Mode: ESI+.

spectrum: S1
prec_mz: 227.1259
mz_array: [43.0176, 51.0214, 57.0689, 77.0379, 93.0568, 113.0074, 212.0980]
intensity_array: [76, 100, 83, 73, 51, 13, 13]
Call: Best ion formula, uncertain: C12H19O4+. This scan alone may not settle the call. (p = 0.75). Observed at 0.6 min. Energy setting: 20.
Fragment ions: 77.0379 C6H5+; 57.0689 C4H9+; 43.0176 C2H3O+

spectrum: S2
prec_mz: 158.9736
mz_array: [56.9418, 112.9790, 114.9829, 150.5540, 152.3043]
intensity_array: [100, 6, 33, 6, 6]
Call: Likely iron adduct ion: FeC4H7O3+. This scan alone may not settle the call. (p = 0.90). Observed at 0.6 min. Energy setting: 20.

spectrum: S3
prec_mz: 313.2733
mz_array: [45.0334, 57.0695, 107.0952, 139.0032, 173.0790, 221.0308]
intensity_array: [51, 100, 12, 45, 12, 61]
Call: Low-mass fragments fit 57.0695 C4H9+, 45.0334 C2H5O+. Observed at 0.6 min. Energy setting: 20.

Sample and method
Sample origin: Homo sapiens
Acquired on: Bruker TIMS tof MS
This injection: extract: FASP residue (concentrate); material: urine; chromatography: Reversed phase; Bruker Intensity Solo 1.8 C18-2 (2.1 × 100 mm 1.8 μm 90 Å)
Title: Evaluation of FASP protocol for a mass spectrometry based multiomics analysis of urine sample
